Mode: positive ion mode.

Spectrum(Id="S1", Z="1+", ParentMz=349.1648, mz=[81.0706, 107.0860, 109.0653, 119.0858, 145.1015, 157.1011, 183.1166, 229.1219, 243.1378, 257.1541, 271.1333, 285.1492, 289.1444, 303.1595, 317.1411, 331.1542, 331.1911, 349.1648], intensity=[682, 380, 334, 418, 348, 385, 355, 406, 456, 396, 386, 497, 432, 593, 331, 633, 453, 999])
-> Likely formula C19H24O6 ([M+H]+, ion C19H25O6+). (p = 0.86). Observed at 6.9 min.
Assigned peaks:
- 81.0706 C6H9+
- 107.0860 C8H11+
- 109.0653 C7H9O+
- 119.0858 C9H11+
- 157.1011 C12H13+
- 183.1166 C14H15+
- 229.1219 C15H17O2+
- 243.1378 C16H19O2+
- 257.1541 C17H21O2+ loss of C2H4O4
- 271.1333 C17H19O3+ loss of C2H6O3
- 285.1492 C18H21O3+ loss of CH2O2 + H2O
- 289.1444 C17H21O4+ loss of C2H4O2
- 303.1595 C18H23O4+ loss of CH2O2
- 331.1542 C19H23O5+ loss of H2O
- 349.1648 precursor

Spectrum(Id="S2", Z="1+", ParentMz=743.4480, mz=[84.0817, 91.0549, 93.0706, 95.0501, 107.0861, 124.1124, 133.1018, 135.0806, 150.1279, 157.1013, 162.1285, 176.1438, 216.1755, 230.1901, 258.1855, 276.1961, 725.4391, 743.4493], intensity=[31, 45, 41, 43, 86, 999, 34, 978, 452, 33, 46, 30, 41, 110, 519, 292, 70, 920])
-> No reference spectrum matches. Candidate ion formulas, none certain: C41H63N2O10+ (82% of fragment height). The first would be C41H62N2O10 as [M+H]+. Assuming C41H63N2O10+: fragments: 725.4391 C41H61N2O9+, 276.1961 C17H26NO2+, 258.1855 C17H24NO+, 230.1901 C16H24N+, 216.1755 C15H22N+, 162.1285 C11H16N+, 150.1279 C10H16N+, 135.0806 C9H11O+, 124.1124 C8H14N+, 107.0861 C8H11+, 95.0501 C6H7O+, 93.0706 C7H9+, 91.0549 C7H7+. Observed at 7.0 min.

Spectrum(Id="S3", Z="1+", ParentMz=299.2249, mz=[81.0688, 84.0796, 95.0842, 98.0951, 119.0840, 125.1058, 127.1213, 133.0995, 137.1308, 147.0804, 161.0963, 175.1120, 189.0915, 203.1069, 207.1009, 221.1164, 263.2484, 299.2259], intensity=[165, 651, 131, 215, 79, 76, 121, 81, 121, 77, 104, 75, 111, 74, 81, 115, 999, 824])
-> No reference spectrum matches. No formula scored well. Precursor loses HCl to 263.2484. Observed at 7.0 min.

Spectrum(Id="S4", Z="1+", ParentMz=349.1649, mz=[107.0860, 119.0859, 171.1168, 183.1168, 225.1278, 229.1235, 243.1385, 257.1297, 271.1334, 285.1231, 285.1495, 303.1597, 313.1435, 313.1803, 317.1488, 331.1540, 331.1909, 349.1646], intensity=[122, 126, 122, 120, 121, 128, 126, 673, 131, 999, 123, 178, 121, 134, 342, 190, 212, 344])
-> Tentative composition C19H25O6+. (p = 0.65). Observed at 7.0 min.
Assigned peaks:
- 107.0860 C8H11+
- 119.0859 C9H11+
- 171.1168 C13H15+
- 183.1168 C14H15+
- 225.1278 C16H17O+
- 229.1235 C15H17O2+
- 243.1385 C16H19O2+
- 271.1334 C17H19O3+ loss of C2H6O3
- 285.1495 C18H21O3+ loss of CH2O2 + H2O
- 303.1597 C18H23O4+ loss of CH2O2
- 313.1435 C19H21O4+ loss of 2 H2O
- 331.1540 C19H23O5+ loss of H2O
- 349.1646 precursor

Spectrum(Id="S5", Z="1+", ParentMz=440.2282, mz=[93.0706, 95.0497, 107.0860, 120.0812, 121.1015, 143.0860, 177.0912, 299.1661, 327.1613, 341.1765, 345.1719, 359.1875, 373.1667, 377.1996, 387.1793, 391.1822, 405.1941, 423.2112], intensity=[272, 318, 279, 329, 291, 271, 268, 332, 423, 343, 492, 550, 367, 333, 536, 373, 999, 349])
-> The ion is C22H34NO8+. Observed at 7.1 min.

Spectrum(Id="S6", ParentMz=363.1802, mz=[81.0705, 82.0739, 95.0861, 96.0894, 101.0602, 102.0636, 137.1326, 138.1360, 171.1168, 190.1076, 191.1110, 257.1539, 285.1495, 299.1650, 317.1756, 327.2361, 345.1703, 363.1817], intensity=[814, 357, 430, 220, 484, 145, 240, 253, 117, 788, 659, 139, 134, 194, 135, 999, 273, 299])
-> Likely formula C20H26O6 ([M+H]+, ion C20H27O6+). (p = 0.92). Observed at 7.2 min.
Assigned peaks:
- 81.0705 C6H9+
- 95.0861 C7H11+
- 101.0602 C5H9O2+
- 137.1326 C10H17+
- 171.1168 C13H15+
- 257.1539 C17H21O2+
- 285.1495 C18H21O3+ loss of C2H6O3
- 299.1650 C19H23O3+ loss of CH2O2 + H2O
- 317.1756 C19H25O4+ loss of CH2O2
- 345.1703 C20H25O5+ loss of H2O
- 363.1817 precursor

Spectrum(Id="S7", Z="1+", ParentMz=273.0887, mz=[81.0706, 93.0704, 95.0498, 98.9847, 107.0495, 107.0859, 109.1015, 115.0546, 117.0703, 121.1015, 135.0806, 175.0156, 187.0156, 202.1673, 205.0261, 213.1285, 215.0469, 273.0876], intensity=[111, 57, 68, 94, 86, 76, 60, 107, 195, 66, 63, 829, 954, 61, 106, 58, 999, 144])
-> Tentative composition C12H18O5P+. (p = 0.78). Observed at 7.3 min.
Assigned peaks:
- 81.0706 C6H9+
- 93.0704 C7H9+
- 95.0498 C6H7O+
- 98.9847 H4O4P+
- 107.0495 C7H7O+
- 107.0859 C8H11+
- 109.1015 C8H13+
- 115.0546 C9H7+
- 117.0703 C9H9+
- 135.0806 C9H11O+
- 175.0156 C6H8O4P+ loss of C6H10O
- 187.0156 C7H8O4P+ loss of C5H10O
- 205.0261 C7H10O5P+ loss of C5H8
- 215.0469 C9H12O4P+ loss of C3H6O
- 273.0876 precursor

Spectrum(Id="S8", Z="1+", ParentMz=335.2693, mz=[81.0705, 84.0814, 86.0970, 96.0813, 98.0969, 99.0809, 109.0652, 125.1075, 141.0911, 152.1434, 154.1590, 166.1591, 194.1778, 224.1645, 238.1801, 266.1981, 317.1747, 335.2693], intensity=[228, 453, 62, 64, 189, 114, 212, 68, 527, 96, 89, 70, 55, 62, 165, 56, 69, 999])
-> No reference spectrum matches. Candidate ion formulas, none certain: C20H35N2O2+ (90% of fragment height). The first would be C20H34N2O2 as [M+H]+. Assuming C20H35N2O2+: main product ions: 238.1801 C14H24NO2+, 224.1645 C13H22NO2+, 166.1591 C11H20N+, 154.1590 C10H20N+, 152.1434 C10H18N+, 141.0911 C8H13O2+, 125.1075 C7H13N2+, 109.0652 C7H9O+, 99.0809 C6H11O+, 98.0969 C6H12N+, 96.0813 C6H10N+, 86.0970 C5H12N+, 84.0814 C5H10N+, 81.0705 C6H9+. Observed at 7.3 min.

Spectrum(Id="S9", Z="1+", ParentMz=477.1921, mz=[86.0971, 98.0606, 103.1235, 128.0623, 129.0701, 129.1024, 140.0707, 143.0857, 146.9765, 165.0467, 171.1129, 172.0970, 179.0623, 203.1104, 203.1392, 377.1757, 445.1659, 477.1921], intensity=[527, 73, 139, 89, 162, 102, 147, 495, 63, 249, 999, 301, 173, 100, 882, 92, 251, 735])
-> Tentative composition C22H35Cl2N2O5+. (p = 0.69). Observed at 7.4 min.
Assigned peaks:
- 86.0971 C5H12N+
- 98.0606 C5H8NO+
- 103.1235 C5H15N2+
- 129.0701 C10H9+
- 129.1024 C6H13N2O+
- 140.0707 C7H10NO2+
- 143.0857 C11H11+
- 146.9765 C6H5Cl2+
- 165.0467 C10H10Cl+
- 171.1129 C8H15N2O2+
- 172.0970 C8H14NO3+
- 179.0623 C11H12Cl+
- 203.1392 C9H19N2O3+
- 377.1757 C18H31Cl2N2O2+
- 445.1659 C21H31Cl2N2O4+ loss of CH4O
- 477.1921 precursor

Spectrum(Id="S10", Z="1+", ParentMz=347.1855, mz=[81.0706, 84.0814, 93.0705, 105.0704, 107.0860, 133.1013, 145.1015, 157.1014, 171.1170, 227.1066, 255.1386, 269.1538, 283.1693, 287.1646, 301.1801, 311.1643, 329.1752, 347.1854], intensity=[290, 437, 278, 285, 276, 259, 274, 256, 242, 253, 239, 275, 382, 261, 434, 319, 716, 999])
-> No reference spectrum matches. No formula scored well. Precursor loses H2O to 329.1752, 2 H2O to 311.1643, CH2O2 to 301.1801, CH2O2 + H2O to 283.1693. By mass alone: 171.1170 C13H15+, 157.1014 C12H13+, 107.0860 C8H11+, 105.0704 C8H9+, 93.0705 C7H9+, 84.0814 C5H10N+. Commonly read as 84.0814 (lysine or pipecolate immonium), though other structures fit. Observed at 7.4 min.

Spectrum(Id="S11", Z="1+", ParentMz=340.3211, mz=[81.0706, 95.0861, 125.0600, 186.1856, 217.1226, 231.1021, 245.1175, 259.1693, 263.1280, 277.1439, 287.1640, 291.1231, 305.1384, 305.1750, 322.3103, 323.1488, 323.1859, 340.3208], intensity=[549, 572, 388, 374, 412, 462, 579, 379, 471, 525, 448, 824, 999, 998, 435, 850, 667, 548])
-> Tentative composition C21H42NO2+. A better scan would help confirm this. Some main peaks are unassigned, so the spectrum may be mixed. Observed at 7.5 min.

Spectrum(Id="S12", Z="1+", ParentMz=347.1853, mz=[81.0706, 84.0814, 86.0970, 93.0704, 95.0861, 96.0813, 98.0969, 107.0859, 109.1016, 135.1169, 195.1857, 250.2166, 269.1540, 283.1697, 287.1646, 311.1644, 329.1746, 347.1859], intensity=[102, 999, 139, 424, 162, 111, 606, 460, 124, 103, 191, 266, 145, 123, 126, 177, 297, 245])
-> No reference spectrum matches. No formula scored well. Precursor loses H2O to 329.1746, 2 H2O to 311.1644, C2H4O2 to 287.1646, CH2O2 + H2O to 283.1697. By mass alone: 135.1169 C10H15+, 109.1016 C8H13+, 107.0859 C8H11+, 98.0969 C6H12N+, 96.0813 C6H10N+, 95.0861 C7H11+, 93.0704 C7H9+, 86.0970 C5H12N+, 84.0814 C5H10N+. Commonly read as 84.0814 (lysine or pipecolate immonium), though other structures fit. Observed at 7.6 min.

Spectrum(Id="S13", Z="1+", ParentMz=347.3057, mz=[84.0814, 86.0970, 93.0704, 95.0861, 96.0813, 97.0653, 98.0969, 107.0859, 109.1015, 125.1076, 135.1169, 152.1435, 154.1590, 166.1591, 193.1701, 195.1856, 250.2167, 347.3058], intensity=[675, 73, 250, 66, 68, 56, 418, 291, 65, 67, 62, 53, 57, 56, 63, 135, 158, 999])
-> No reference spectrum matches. Candidate ion formulas, none certain: C22H39N2O+ (97% of fragment height). The first would be C22H38N2O as [M+H]+. Assuming C22H39N2O+: assigned ions: 250.2167 C16H28NO+, 195.1856 C12H23N2+, 193.1701 C12H21N2+, 166.1591 C11H20N+, 154.1590 C10H20N+, 152.1435 C10H18N+, 135.1169 C10H15+, 125.1076 C7H13N2+, 109.1015 C8H13+, 107.0859 C8H11+, 98.0969 C6H12N+, 97.0653 C6H9O+, 96.0813 C6H10N+, 95.0861 C7H11+, 93.0704 C7H9+, 86.0970 C5H12N+, 84.0814 C5H10N+. Observed at 7.6 min.

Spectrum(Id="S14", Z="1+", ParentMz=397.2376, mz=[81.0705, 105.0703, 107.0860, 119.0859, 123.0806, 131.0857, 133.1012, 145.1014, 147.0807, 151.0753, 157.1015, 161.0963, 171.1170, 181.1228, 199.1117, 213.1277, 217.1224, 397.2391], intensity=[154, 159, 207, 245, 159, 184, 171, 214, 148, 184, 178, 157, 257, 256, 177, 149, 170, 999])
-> Likely formula C25H32O4 ([M+H]+, ion C25H33O4+). (p = 0.78). Observed at 7.7 min.
Assigned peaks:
- 81.0705 C6H9+
- 105.0703 C8H9+
- 107.0860 C8H11+
- 119.0859 C9H11+
- 123.0806 C8H11O+
- 131.0857 C10H11+
- 147.0807 C10H11O+
- 151.0753 C9H11O2+
- 157.1015 C12H13+
- 161.0963 C11H13O+
- 171.1170 C13H15+
- 181.1228 C11H17O2+
- 199.1117 C14H15O+
- 213.1277 C15H17O+
- 217.1224 C14H17O2+
- 397.2391 precursor

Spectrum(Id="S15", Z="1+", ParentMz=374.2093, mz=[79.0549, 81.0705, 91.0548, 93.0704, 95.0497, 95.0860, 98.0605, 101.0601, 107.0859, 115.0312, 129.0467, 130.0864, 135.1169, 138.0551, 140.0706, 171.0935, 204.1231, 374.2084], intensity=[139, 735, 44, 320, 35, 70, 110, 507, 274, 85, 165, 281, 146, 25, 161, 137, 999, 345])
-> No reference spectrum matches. Candidate ion formulas, none certain: C18H33NO5P+ (96% of fragment height). By mass alone: 140.0706 C7H10NO2+, 135.1169 C10H15+, 130.0864 C6H12NO2+, 107.0859 C8H11+, 101.0601 C5H9O2+, 98.0605 C5H8NO+, 95.0860 C7H11+, 93.0704 C7H9+, 81.0705 C6H9+, 79.0549 C6H7+. Observed at 7.7 min.

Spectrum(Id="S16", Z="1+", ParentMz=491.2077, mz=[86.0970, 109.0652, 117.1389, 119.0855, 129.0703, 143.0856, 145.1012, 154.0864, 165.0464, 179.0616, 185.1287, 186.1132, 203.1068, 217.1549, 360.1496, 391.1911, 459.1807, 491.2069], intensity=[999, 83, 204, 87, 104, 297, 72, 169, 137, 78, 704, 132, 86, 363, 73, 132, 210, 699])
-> Tentative composition C23H37Cl2N2O5+. A better scan would help confirm this. (p = 0.74). Observed at 7.8 min.
Assigned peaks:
- 86.0970 C5H12N+
- 109.0652 C7H9O+
- 117.1389 C6H17N2+
- 119.0855 C9H11+
- 129.0703 C10H9+
- 143.0856 C11H11+
- 154.0864 C8H12NO2+
- 165.0464 C10H10Cl+
- 179.0616 C12H7N2+
- 185.1287 C9H17N2O2+
- 186.1132 C9H16NO3+
- 203.1068 C13H15O2+
- 217.1549 C10H21N2O3+
- 360.1496 C18H28Cl2NO2+
- 391.1911 C19H33Cl2N2O2+
- 491.2069 precursor

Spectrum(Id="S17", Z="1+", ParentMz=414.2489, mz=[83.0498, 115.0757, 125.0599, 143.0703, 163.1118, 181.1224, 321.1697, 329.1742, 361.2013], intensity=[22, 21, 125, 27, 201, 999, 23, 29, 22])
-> Likely formula C21H32O7 ([M+NH4]+, ion C21H36NO7+). (p = 0.76). Observed at 7.8 min.
Assigned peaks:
- 125.0599 C7H9O2+
- 163.1118 C11H15O+
- 181.1224 C11H17O2+

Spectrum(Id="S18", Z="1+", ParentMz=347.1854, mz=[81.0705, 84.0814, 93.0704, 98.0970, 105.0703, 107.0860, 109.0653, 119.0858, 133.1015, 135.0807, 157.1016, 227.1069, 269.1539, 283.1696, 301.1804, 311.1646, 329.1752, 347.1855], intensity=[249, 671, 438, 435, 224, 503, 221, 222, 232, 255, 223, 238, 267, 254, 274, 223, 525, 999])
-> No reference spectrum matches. No formula scored well. Precursor loses H2O to 329.1752, 2 H2O to 311.1646, CH2O2 to 301.1804, CH2O2 + H2O to 283.1696. By mass alone: 157.1016 C12H13+, 135.0807 C9H11O+, 119.0858 C9H11+, 109.0653 C7H9O+, 107.0860 C8H11+, 105.0703 C8H9+, 98.0970 C6H12N+, 93.0704 C7H9+, 84.0814 C5H10N+, 81.0705 C6H9+. Commonly read as 84.0814 (lysine or pipecolate immonium), though other structures fit. Observed at 7.8 min.

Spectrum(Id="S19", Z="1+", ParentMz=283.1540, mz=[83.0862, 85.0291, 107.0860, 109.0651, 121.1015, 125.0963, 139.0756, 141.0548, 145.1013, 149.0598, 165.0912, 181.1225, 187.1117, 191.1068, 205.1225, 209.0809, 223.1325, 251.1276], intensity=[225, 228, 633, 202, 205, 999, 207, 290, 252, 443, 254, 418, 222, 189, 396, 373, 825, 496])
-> Likely formula C15H22O5 ([M+H]+, ion C15H23O5+). (p = 0.85). Observed at 7.9 min.
Assigned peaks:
- 83.0862 C6H11+
- 85.0291 C4H5O2+
- 107.0860 C8H11+
- 109.0651 C7H9O+
- 125.0963 C8H13O+
- 139.0756 C8H11O2+
- 141.0548 C7H9O3+
- 149.0598 C9H9O2+
- 165.0912 C10H13O2+
- 181.1225 C11H17O2+
- 187.1117 C13H15O+ loss of C2H8O4
- 191.1068 C12H15O2+ loss of C3H8O3
- 205.1225 C13H17O2+ loss of C2H6O3
- 209.0809 C11H13O4+ loss of C4H10O
- 223.1325 C13H19O3+ loss of C2H4O2
- 251.1276 C14H19O4+ loss of CH4O

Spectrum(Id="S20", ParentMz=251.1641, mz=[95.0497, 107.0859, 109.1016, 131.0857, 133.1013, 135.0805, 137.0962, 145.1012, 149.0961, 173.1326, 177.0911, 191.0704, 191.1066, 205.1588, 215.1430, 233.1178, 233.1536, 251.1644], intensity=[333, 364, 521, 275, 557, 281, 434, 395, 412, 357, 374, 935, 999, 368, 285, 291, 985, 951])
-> Likely formula C15H22O3 ([M+H]+, ion C15H23O3+). (p = 0.83). Observed at 7.9 min.
Assigned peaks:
- 95.0497 C6H7O+
- 107.0859 C8H11+
- 109.1016 C8H13+
- 131.0857 C10H11+
- 135.0805 C9H11O+
- 137.0962 C9H13O+
- 149.0961 C10H13O+
- 173.1326 C13H17+ loss of C2H6O3
- 177.0911 C11H13O2+ loss of C4H10O
- 191.1066 C12H15O2+ loss of C3H8O
- 205.1588 C14H21O+ loss of CH2O2
- 215.1430 C15H19O+ loss of 2 H2O
- 233.1536 C15H21O2+ loss of H2O
- 251.1644 precursor

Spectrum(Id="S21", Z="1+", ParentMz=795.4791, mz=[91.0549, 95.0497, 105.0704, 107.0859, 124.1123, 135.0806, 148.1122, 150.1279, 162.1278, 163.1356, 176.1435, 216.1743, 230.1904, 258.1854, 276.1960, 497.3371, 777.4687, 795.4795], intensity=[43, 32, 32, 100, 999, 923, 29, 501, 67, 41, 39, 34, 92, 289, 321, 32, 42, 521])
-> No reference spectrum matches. No formula scored well. By mass alone: 162.1278 C11H16N+, 150.1279 C10H16N+, 135.0806 C9H11O+, 124.1123 C8H14N+, 107.0859 C8H11+. Observed at 8.0 min.

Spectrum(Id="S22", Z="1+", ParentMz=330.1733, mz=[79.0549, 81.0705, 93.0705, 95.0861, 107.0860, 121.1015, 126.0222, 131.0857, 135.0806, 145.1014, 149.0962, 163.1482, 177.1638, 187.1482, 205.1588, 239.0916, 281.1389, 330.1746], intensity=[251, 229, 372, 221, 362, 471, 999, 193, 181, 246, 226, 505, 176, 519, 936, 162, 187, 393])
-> Tentatively the lipid FA 14:3 amide of taurine (C16H27NO4S, [M+H]+). (p = 0.70). Observed at 8.2 min.
Assigned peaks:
- 79.0549 C6H7+
- 81.0705 C6H9+
- 93.0705 C7H9+
- 95.0861 C7H11+
- 107.0860 C8H11+
- 126.0222 C2H8NO3S+
- 131.0857 C10H11+
- 135.0806 C9H11O+
- 149.0962 C10H13O+
- 163.1482 C12H19+
- 177.1638 C13H21+
- 187.1482 C14H19+
- 205.1588 C14H21O+
- 330.1746 precursor

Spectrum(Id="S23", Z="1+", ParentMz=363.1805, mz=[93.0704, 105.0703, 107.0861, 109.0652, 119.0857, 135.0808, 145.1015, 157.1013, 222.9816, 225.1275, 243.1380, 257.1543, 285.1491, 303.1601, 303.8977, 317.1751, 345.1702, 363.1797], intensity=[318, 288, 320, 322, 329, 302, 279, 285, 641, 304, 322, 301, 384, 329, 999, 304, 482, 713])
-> Likely formula C20H26O6 ([M+H]+, ion C20H27O6+). (p = 0.71). Observed at 8.2 min.
Assigned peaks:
- 93.0704 C7H9+
- 105.0703 C8H9+
- 107.0861 C8H11+
- 109.0652 C7H9O+
- 119.0857 C9H11+
- 135.0808 C9H11O+
- 157.1013 C12H13+
- 225.1275 C16H17O+
- 243.1380 C16H19O2+
- 257.1543 C17H21O2+
- 285.1491 C18H21O3+ loss of C2H6O3
- 303.1601 C18H23O4+ loss of C2H4O2
- 317.1751 C19H25O4+ loss of CH2O2
- 345.1702 C20H25O5+ loss of H2O
- 363.1797 precursor

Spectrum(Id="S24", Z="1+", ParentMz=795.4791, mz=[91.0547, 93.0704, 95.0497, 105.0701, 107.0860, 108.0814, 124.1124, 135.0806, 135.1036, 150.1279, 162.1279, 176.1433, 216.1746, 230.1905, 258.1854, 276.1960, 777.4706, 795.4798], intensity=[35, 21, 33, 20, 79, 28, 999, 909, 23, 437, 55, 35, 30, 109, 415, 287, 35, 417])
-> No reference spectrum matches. No formula scored well. By mass alone: 162.1279 C11H16N+, 150.1279 C10H16N+, 135.0806 C9H11O+, 124.1124 C8H14N+, 107.0860 C8H11+. Observed at 8.3 min.

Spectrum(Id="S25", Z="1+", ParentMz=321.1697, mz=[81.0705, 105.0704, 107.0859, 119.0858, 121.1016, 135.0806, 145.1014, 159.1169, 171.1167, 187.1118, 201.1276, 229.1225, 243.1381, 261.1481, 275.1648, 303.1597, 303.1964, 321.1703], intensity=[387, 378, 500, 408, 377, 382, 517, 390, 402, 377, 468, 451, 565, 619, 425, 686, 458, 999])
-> Likely formula C18H24O5 ([M+H]+, ion C18H25O5+). (p = 0.86). Observed at 8.3 min.
Assigned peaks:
- 81.0705 C6H9+
- 105.0704 C8H9+
- 107.0859 C8H11+
- 119.0858 C9H11+
- 135.0806 C9H11O+
- 159.1169 C12H15+
- 171.1167 C13H15+
- 187.1118 C13H15O+
- 201.1276 C14H17O+
- 229.1225 C15H17O2+ loss of C3H8O3
- 243.1381 C16H19O2+ loss of C2H6O3
- 275.1648 C17H23O3+ loss of CH2O2
- 303.1597 C18H23O4+ loss of H2O
- 321.1703 precursor

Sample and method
Source given for the study: environmental samples
MS platform: Q Exactive
Preparation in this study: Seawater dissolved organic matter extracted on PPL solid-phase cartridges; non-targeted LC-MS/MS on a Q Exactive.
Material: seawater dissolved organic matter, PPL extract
Extract: PPL solid-phase extraction
Setting: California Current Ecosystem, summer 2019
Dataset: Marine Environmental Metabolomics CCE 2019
